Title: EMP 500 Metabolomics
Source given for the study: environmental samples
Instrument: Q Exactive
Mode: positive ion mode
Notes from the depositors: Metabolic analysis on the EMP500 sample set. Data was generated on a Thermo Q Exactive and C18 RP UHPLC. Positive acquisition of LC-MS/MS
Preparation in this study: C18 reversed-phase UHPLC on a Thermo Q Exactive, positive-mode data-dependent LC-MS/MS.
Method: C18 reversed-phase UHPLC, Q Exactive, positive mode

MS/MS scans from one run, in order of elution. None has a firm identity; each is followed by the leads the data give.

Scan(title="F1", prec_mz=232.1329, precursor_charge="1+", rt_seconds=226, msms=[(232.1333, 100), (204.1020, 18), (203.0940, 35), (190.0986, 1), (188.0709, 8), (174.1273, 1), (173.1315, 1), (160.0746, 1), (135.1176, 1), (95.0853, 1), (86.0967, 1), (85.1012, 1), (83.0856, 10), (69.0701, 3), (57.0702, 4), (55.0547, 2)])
[M+H]+ of C14H17NO2, probably 7-Diethylamino-4-methylcoumarin, CCN(CC)c1ccc2c(C)cc(=O)oc2c1. Class: Coumarins and derivatives.
Structure candidates for C14H17NO2 [M+H]+, most likely first: 0.83 7-Diethylamino-4-methylcoumarin, CCN(CC)c1ccc2c(C)cc(=O)oc2c1 | 0.17 none of these

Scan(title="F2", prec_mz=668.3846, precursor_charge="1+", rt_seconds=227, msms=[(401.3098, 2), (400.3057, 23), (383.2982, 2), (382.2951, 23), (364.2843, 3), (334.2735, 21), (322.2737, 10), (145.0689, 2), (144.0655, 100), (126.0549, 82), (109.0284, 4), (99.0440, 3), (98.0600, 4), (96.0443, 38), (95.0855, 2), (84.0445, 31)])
Ion formula probably C31H58NO14+.

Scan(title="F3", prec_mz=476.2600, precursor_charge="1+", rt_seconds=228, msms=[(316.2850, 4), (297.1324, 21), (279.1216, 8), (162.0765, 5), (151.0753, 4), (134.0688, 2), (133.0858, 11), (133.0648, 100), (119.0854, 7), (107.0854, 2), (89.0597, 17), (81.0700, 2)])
Formula candidates: C21H38N3O9+ 0.15. Small ions: 119.0854 C9H11+, 89.0597 C4H9O2+.

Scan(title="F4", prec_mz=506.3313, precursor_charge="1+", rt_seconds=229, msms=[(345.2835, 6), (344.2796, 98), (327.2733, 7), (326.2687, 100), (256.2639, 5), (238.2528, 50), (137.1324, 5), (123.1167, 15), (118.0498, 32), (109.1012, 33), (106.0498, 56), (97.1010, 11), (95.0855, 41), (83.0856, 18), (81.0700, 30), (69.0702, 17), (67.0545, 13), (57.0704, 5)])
Fragment formulas: 344.2796 C19H38NO4+, 326.2687 C19H36NO3+, 238.2528 C16H32N+, 109.1012 C8H13+, 106.0498 C3H8NO3+, 95.0855 C7H11+. Ion formula probably C25H48NO9+.

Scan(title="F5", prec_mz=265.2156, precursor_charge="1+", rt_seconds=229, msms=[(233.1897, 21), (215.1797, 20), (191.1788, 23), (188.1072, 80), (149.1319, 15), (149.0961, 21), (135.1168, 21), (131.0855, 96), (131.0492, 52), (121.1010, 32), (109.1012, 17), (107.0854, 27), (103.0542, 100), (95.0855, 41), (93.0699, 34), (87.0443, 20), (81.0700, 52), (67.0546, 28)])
A weak lead: FA 16:3 methyl ester, C17H28O2, [M+H]+.

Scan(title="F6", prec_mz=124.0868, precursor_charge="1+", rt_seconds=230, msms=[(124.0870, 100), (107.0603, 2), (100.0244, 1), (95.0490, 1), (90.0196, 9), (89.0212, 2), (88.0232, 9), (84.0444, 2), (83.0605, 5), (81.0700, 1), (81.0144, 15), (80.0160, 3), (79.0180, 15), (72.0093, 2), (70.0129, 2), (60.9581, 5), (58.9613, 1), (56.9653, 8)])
Ion formula probably C6H10N3+.

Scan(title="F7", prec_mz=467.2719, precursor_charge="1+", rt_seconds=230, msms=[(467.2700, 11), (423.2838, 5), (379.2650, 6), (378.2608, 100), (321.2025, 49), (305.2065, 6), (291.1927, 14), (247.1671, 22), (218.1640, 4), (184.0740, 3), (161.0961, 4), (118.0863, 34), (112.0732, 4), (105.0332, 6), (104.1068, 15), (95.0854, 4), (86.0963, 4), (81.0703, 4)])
Small ions: 118.0863 C5H12NO2+, 104.1068 C5H14NO+.

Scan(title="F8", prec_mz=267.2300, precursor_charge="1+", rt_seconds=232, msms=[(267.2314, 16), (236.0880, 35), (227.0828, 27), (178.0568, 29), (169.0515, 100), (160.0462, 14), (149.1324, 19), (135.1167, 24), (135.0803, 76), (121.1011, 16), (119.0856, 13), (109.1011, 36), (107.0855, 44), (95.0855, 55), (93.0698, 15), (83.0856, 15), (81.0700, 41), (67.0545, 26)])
The ion is C17H31O2+. This scan alone may not settle the call.

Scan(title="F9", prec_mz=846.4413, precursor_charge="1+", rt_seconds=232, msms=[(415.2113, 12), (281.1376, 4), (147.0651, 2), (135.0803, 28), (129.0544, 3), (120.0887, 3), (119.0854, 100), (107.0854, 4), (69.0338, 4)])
Ion formula probably C48H64NO12+. This ion alone may not settle the call.

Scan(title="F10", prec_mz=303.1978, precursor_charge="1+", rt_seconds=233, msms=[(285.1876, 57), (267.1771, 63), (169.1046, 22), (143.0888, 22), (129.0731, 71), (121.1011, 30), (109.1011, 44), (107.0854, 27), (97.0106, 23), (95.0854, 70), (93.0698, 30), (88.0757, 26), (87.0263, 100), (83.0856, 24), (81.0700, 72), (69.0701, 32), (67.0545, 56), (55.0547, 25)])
Precursor loses H2O to 285.1876, 2 H2O to 267.1771. Small ions: 109.1011 C8H13+, 95.0854 C7H11+, 93.0698 C7H9+, 88.0757 C4H10NO+, 81.0700 C6H9+, 69.0701 C5H9+, 67.0545 C5H7+, 55.0547 C4H7+.

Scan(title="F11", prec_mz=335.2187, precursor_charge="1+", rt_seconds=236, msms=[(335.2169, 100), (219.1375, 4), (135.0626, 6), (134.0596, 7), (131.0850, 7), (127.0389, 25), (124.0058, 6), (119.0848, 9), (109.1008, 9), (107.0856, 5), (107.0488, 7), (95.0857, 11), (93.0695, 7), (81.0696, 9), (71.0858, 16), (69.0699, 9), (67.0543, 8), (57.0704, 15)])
Formula candidates: C18H32NaO4+ 0.11. Small ions: 119.0848 C9H11+, 109.1008 C8H13+, 95.0857 C7H11+, 81.0696 C6H9+, 71.0858 C5H11+, 69.0699 C5H9+, 67.0543 C5H7+, 57.0704 C4H9+.

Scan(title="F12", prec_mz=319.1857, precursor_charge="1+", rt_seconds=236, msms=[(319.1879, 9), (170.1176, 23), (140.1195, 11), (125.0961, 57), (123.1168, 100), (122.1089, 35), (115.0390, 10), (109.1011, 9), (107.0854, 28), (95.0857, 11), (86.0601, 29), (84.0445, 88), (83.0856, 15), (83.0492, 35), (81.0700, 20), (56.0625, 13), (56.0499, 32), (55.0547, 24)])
Likely formula C14H23NO6 ([M+NH4]+, ion C14H27N2O6+). This ion alone may not settle the call.

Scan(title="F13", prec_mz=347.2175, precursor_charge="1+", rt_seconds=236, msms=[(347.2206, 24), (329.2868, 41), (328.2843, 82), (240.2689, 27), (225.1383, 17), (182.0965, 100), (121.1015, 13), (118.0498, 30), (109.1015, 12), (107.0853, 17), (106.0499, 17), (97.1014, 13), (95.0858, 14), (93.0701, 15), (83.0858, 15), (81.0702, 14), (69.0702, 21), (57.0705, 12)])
Ion formula probably C19H32NaO4+. This scan alone may not settle the call. Much of the strong signal is not assigned to this ion.

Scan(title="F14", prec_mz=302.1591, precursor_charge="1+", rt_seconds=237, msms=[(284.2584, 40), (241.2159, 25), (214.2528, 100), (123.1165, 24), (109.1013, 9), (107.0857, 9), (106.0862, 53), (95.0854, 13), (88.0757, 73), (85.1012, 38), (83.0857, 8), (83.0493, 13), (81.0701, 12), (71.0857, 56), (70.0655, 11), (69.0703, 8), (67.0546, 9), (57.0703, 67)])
Ion formula probably C14H24NO6+. This scan alone may not settle the call.

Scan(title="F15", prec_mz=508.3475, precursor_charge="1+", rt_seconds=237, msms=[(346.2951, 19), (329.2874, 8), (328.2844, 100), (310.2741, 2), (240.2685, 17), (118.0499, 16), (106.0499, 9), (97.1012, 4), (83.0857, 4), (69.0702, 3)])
A weak lead: HexCer 19:0;O3, C25H49NO9, [M+H]+.

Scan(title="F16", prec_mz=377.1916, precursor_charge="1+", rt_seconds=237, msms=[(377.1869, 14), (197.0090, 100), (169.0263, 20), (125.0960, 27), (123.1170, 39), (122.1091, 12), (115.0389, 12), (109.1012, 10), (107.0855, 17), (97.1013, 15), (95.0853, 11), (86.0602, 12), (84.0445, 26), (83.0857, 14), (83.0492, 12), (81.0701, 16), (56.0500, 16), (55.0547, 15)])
Ion formula probably C19H30NaO6+. This scan alone may not settle the call.

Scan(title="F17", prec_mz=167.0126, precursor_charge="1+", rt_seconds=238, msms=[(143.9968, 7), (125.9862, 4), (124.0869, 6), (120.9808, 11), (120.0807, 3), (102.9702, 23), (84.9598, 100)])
Probably not a sample metabolite as such: calcium adduct ion, CaC5H7N2O2+.

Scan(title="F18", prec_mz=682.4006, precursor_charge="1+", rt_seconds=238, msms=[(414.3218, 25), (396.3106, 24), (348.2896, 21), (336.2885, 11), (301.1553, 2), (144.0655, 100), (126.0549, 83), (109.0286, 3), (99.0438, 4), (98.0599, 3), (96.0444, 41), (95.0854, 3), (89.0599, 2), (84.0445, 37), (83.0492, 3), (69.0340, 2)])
Ion formula probably C32H60NO14+.

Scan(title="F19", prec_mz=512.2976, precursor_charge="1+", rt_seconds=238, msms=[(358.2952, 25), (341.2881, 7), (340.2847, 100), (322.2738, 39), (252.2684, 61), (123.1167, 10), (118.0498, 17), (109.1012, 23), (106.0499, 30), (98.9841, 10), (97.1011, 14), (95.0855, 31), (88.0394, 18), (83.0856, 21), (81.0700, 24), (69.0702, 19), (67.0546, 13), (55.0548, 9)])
Likely formula C23H46NO9P ([M+H]+, ion C23H47NO9P+). Class: Glycerophospholipids.

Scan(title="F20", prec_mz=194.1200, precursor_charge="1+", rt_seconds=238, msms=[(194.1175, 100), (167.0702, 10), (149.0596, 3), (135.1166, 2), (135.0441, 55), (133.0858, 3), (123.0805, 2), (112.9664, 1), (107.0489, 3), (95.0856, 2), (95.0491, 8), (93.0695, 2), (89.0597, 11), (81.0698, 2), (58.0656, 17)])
Likely formula C11H15NO2 ([M+H]+, ion C11H16NO2+).
Structure candidates for C11H15NO2 [M+H]+, most likely first: 0.20 Butyl 4-aminobenzoate, CCCCOC(=O)c1ccc(N)cc1 | 0.04 pentyl pyridine-4-carboxylate, CCCCCOC(=O)c1ccncc1 | 0.76 none of these

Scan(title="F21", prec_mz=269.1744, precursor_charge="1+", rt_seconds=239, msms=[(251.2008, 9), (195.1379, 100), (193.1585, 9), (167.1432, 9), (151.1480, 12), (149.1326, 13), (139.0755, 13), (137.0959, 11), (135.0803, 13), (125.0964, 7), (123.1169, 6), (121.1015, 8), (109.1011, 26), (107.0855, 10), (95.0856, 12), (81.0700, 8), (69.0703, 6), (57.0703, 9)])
Likely formula C15H24O4 ([M+H]+, ion C15H25O4+).

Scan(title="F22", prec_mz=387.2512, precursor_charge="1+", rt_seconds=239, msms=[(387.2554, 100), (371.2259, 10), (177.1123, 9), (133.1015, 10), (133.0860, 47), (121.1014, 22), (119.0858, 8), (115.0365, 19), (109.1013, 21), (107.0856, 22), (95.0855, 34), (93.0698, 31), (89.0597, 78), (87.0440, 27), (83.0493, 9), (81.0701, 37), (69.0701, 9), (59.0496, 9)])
Small ions: 133.0860 C6H13O3+, 121.1014 C9H13+, 107.0856 C8H11+, 95.0855 C7H11+, 93.0698 C7H9+, 89.0597 C4H9O2+, 87.0440 C4H7O2+, 81.0701 C6H9+.

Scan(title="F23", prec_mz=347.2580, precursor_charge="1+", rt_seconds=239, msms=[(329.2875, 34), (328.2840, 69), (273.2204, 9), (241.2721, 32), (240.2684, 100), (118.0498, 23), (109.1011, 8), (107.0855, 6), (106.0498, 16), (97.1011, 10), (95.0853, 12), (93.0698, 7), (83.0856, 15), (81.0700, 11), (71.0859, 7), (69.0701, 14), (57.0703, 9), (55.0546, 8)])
Ion formula probably C22H35O3+. Much of the strong signal is not assigned to this ion.

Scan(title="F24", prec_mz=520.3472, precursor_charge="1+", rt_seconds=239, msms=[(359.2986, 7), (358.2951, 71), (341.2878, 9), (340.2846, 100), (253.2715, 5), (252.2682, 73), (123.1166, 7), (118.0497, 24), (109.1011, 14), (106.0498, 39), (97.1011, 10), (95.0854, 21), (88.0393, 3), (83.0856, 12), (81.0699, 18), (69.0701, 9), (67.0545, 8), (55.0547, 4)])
Peaks explained: 358.2951 C20H40NO4+, 340.2846 C20H38NO3+, 252.2682 C17H34N+. Ion formula probably C26H50NO9+.

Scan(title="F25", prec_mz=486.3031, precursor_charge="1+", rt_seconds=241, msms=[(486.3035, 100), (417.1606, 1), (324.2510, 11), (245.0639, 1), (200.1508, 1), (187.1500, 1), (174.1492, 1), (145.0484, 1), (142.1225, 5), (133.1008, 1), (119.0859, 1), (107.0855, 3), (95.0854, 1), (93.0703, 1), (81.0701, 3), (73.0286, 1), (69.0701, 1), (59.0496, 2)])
Ion formula probably C23H45NNaO8+. This scan alone may not settle the call.
